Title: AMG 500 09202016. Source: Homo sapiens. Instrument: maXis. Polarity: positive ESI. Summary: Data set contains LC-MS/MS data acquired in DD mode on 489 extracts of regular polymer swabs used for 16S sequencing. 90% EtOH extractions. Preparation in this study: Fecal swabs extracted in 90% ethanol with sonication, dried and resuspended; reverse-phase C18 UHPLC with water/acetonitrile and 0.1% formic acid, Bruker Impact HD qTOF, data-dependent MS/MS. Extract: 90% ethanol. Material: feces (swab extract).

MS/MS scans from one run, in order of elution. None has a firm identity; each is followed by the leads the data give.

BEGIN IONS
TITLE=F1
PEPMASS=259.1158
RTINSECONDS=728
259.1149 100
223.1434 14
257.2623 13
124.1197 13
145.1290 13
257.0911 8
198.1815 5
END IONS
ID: Tentative composition C10H20NaO6+. This scan alone may not settle the call.

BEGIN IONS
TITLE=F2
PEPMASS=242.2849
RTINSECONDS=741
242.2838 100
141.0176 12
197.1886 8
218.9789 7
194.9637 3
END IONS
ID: Tentative composition C16H36N+.

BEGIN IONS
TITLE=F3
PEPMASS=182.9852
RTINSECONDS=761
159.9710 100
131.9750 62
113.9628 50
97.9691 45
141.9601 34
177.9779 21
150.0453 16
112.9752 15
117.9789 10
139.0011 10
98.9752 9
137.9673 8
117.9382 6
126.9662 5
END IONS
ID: Likely inorganic or metal-containing ion.

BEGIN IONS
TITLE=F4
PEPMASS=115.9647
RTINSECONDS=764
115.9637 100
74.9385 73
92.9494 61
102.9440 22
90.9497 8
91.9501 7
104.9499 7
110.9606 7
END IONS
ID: Likely inorganic or metal-containing ion.

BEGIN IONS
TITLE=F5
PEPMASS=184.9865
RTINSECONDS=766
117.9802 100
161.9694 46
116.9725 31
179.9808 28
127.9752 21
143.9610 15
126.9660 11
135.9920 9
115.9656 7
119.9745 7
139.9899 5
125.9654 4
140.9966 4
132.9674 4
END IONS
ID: Likely inorganic or metal-containing ion.

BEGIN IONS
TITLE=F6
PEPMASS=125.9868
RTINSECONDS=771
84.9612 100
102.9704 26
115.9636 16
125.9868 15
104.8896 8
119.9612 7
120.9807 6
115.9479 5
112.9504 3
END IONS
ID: Likely inorganic or metal-containing ion.

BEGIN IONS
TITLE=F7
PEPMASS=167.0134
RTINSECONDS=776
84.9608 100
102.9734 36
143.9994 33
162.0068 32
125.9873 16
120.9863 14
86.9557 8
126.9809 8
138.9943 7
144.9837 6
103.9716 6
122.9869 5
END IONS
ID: Likely inorganic or metal-containing ion.

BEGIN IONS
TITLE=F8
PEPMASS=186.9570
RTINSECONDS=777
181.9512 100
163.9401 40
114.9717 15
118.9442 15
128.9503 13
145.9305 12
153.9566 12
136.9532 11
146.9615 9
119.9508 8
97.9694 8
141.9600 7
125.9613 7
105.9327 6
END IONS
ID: Likely inorganic or metal-containing ion.
